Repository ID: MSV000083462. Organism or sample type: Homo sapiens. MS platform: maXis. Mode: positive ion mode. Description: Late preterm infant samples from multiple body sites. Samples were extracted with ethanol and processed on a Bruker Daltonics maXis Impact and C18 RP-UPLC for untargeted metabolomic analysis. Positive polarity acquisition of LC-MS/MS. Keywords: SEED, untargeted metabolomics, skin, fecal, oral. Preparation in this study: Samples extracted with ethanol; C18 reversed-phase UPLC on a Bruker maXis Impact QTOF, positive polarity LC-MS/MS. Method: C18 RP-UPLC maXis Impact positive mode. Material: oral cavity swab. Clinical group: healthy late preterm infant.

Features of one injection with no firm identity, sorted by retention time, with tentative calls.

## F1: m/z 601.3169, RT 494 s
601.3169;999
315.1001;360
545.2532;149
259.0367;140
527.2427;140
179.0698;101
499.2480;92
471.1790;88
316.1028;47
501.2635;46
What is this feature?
Likely formula C28H51O10P ([M+Na]+, ion C28H51NaO10P+). This scan alone may not settle the call.
Annotated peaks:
- 471.1790: C20H33NaO9P+
- 527.2427: C24H41NaO9P+ (loss of C4H10O)
- 545.2532: C24H43NaO10P+ (loss of C4H8)
- 601.3169: C28H51NaO10P+ (precursor)

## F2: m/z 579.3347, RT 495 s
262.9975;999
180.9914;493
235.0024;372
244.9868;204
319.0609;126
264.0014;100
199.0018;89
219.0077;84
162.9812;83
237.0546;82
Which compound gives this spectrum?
Ion formula probably C28H52O10P+. This scan alone may not settle the call.

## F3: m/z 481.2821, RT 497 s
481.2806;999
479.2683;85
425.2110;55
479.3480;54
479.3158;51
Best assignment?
Ion formula probably C32H37N2O2+. This scan alone may not settle the call.

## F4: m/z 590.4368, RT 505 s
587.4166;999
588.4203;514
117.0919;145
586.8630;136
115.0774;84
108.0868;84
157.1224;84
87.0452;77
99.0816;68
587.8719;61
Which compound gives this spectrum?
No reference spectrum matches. Formula: undetermined. Small ions: 115.0774 C6H11O2+, 87.0452 C4H7O2+.

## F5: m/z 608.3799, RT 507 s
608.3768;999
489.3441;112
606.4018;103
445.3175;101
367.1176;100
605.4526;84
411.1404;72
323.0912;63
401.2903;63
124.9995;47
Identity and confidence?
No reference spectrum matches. Formula: undetermined.

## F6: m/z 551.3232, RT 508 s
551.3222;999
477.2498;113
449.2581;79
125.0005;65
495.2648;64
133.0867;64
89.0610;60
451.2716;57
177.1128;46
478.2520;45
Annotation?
Ion formula probably C33H44FN2O4+. This scan alone may not settle the call.
Annotated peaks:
- 477.2498: C30H34FO4+ (loss of C3H10N2)
- 495.2648: C29H36FN2O4+ (loss of C4H8)
Candidates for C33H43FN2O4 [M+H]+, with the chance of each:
- Cc1nc2c(cc(C3CCC(C)(C)CC3)n2C)c(-c2cc(F)c3c(c2C)CCCO3)c1C(OC(C)(C)C)C(=O)O 0.27
- not listed 0.73

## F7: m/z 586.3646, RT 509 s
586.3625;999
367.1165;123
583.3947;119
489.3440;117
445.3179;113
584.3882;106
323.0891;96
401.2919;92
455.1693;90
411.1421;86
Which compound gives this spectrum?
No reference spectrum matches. Formula: undetermined.

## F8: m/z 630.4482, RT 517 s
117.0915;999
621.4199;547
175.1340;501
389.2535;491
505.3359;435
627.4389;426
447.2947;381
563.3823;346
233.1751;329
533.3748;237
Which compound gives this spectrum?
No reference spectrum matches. Formula: undetermined.

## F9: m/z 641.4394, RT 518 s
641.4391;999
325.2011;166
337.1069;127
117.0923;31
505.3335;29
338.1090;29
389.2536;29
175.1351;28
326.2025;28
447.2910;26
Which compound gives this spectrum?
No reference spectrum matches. Formula: undetermined.

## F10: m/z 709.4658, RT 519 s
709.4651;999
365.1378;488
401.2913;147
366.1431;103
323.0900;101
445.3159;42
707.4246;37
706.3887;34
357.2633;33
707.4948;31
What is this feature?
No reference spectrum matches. Formula candidates: C36H70O11P+ 0.11.

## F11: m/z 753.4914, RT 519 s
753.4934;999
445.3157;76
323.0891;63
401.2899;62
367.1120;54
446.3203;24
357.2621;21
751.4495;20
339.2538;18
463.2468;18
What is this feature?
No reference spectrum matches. Formula candidates: C45H69O9+ 0.14.

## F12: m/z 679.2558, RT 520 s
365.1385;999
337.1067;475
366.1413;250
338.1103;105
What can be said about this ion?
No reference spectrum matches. Formula candidates: C40H39O10+ 0.17.

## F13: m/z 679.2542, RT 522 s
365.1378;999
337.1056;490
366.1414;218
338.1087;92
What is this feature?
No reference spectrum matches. Formula candidates: C40H39O10+ 0.13.

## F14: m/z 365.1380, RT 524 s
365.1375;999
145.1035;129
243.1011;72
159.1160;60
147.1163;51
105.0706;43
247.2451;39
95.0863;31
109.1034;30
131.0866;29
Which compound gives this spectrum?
Ion formula probably C22H21O5+.
Annotated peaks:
- 95.0863: C7H11+
- 105.0706: C8H9+
- 131.0866: C10H11+
- 147.1163: C11H15+
- 159.1160: C12H15+
- 243.1011: C15H15O3+
- 365.1375: C22H21O5+ (precursor)

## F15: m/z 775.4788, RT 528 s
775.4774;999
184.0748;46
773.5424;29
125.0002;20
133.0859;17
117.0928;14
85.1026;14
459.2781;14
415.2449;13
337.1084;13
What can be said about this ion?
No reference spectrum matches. Formula: undetermined. Small ions: 117.0928 C6H13O2+, 85.1026 C6H13+.

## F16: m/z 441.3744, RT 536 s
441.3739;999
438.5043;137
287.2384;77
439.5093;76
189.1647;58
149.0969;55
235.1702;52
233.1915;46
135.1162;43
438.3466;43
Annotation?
Likely formula C30H48O2 ([M+H]+, ion C30H49O2+). This scan alone may not settle the call.
Annotated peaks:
- 135.1162: C10H15+
- 149.0969: C10H13O+
- 189.1647: C14H21+
- 233.1915: C16H25O+
- 235.1702: C15H23O2+
- 287.2384: C20H31O+
- 441.3739: C30H49O2+ (precursor)
Candidates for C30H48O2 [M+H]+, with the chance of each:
- 11-oxo-alpha-amyrin, CC1CCC2(C)CCC3(C)C(=CC(=O)C4C5(C)CCC(O)C(C)(C)C5CCC43C)C2C1C 0.12
- 11-oxo-beta-amyrin, CC1(C)CCC2(C)CCC3(C)C(=CC(=O)C4C5(C)CCC(O)C(C)(C)C5CCC43C)C2C1 0.10
- not listed 0.78

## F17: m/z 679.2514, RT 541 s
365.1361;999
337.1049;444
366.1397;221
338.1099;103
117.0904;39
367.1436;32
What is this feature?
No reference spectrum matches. Formula candidates: C40H39O10+ 0.14.

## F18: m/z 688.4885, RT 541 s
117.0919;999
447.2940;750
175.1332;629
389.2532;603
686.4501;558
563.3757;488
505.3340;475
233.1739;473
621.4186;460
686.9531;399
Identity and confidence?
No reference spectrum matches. Formula: undetermined.

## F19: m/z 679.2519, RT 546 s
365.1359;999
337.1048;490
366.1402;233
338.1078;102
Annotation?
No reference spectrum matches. Formula candidates: C40H39O10+ 0.12.

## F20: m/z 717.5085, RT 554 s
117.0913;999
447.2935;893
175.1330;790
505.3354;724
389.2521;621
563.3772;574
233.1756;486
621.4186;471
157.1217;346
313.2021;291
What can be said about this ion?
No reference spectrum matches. Formula candidates: C46H69O6+ 0.23.

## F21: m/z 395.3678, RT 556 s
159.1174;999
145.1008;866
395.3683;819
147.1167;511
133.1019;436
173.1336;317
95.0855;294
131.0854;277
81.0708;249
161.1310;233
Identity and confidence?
Ion formula probably C29H47+.
Annotated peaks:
- 81.0708: C6H9+
- 95.0855: C7H11+
- 131.0854: C10H11+
- 133.1019: C10H13+
- 145.1008: C11H13+
- 147.1167: C11H15+
- 159.1174: C12H15+
- 161.1310: C12H17+
- 173.1336: C13H17+
- 395.3683: C29H47+ (precursor)
Candidates, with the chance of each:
- Ikshusterol, CCC(CCC(C)C1CCC2C3C(O)C=C4CC(O)CCC4(C)C3CCC12C)C(C)C as [M+H-2H2O]+ 0.19
- Stigmast-4-ene-3,6-diol, CCC(CCC(C)C1CCC2C3CC(O)C4=CC(O)CCC4(C)C3CCC12C)C(C)C as [M+H-2H2O]+ 0.04
- CCC(CCC(C)C1CCC2C3C=CC4=CC=CCC4(C)C3CCC12C)C(C)C as [M+H]+ 0.04
- not listed 0.73

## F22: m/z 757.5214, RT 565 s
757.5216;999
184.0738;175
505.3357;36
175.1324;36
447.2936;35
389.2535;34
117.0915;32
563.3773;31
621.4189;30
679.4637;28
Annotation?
Ion formula probably C42H75N2NaO6P+. This ion alone may not settle the call.
Annotated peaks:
- 117.0915: C6H13O2+
- 175.1324: C9H19O3+
- 447.2936: C20H45N2NaO5P+
- 757.5216: C42H75N2NaO6P+ (precursor)

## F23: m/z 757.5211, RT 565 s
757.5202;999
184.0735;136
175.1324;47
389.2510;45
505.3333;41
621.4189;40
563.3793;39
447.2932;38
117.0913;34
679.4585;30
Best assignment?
Ion formula probably C42H75N2NaO6P+. This ion alone may not settle the call.
Annotated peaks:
- 117.0913: C6H13O2+
- 175.1324: C9H19O3+
- 757.5202: C42H75N2NaO6P+ (precursor)

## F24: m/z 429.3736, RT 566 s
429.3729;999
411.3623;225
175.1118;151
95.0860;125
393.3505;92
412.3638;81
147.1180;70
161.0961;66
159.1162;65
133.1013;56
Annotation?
[M+H]+ of C29H48O2; a weak lead is CCC(CCC(C)C1CCC2C3C(=O)C=C4CC(O)CCC4(C)C3CCC12C)C(C)C or something close to it.
Annotated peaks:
- 95.0860: C7H11+
- 133.1013: C10H13+
- 147.1180: C11H15+
- 159.1162: C12H15+
- 161.0961: C11H13O+
- 175.1118: C12H15O+
- 393.3505: C29H45+ (loss of 2 H2O)
- 411.3623: C29H47O+ (loss of H2O)
- 429.3729: C29H49O2+ (precursor)
Candidates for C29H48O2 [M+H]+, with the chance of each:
- CCC(CCC(C)C1CCC2C3C(=O)C=C4CC(O)CCC4(C)C3CCC12C)C(C)C 0.24
- 6alpha-hydroxystigmast-4-en-3-one, CCC(CCC(C)C1CCC2C3CC(O)C4=CC(=O)CCC4(C)C3CCC12C)C(C)C 0.10
- CCC(CCC(C)C1CCC2C3C(C=O)=C4CC(O)CCC4(C)C3CCC12C)C(C)C 0.05
- not listed 0.61

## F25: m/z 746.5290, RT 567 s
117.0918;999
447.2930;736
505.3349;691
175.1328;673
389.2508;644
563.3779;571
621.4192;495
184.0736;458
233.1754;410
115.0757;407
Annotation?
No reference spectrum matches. Formula candidates: C40H77NO9P+ 0.12.

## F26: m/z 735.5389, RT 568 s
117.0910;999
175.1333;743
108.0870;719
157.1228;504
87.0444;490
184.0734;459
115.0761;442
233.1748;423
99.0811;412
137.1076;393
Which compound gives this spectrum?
Ion formula probably C42H76N2O6P+. This scan alone may not settle the call.
Annotated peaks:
- 87.0444: C4H7O2+
- 99.0811: C6H11O+
- 115.0761: C6H11O2+
- 117.0910: C6H13O2+
- 157.1228: C9H17O2+
- 175.1333: C9H19O3+
- 184.0734: C5H15NO4P+

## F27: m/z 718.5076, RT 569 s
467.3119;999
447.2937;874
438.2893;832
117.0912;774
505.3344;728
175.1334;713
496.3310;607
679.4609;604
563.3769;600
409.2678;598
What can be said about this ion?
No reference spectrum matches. Formula candidates: C38H73NO9P+ 0.09.

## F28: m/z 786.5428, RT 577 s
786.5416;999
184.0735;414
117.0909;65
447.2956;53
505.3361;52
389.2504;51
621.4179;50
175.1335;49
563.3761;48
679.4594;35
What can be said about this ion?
Ion formula probably C44H78NNaO7P+. This ion alone may not settle the call.
Annotated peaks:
- 117.0909: C6H13O2+
- 175.1335: C9H19O3+
- 786.5416: C44H78NNaO7P+ (precursor)

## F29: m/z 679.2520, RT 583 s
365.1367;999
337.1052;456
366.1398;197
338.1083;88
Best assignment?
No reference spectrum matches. Formula candidates: C40H39O10+ 0.17.

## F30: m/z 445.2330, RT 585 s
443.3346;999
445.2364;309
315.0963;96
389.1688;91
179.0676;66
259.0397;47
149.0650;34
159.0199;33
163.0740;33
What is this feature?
Ion formula probably C20H39NaO7P+. Much of the strong signal is not assigned to this ion.

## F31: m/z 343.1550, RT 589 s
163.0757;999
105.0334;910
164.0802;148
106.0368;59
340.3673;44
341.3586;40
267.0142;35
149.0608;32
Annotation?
[M+H]+ of C20H22O5; best candidate, uncertain: Di(propylene glycol) dibenzoate, CC(COCC(C)OC(=O)c1ccccc1)OC(=O)c1ccccc1.
Annotated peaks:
- 105.0334: C7H5O+
- 163.0757: C10H11O2+
Candidates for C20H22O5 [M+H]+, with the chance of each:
- Di(propylene glycol) dibenzoate, CC(COCC(C)OC(=O)c1ccccc1)OC(=O)c1ccccc1 0.61
- 2-(2-benzoyloxypropoxy)propyl benzoate, CC(COC(=O)c1ccccc1)OCC(C)OC(=O)c1ccccc1 0.11
- 3-(3-benzoyloxypropoxy)propyl benzoate, O=C(OCCCOCCCOC(=O)c1ccccc1)c1ccccc1 0.10
- 2-(1-benzoyloxypropan-2-yloxy)propyl benzoate, CC(COC(=O)c1ccccc1)OC(C)COC(=O)c1ccccc1 0.09
- not listed 0.09

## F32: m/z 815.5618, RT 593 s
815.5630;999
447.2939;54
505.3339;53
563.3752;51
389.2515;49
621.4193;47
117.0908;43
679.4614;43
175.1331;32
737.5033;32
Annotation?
The ion is C46H81NaO8P+. This ion alone may not settle the call.

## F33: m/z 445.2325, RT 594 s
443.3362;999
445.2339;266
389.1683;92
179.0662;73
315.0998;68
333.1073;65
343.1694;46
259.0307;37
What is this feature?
Ion formula probably C20H39NaO7P+. Much of the strong signal is not assigned to this ion.

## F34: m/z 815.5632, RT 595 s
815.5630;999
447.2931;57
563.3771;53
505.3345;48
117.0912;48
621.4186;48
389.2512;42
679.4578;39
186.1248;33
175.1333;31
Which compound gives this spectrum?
The ion is C46H81NaO8P+. This ion alone may not settle the call.
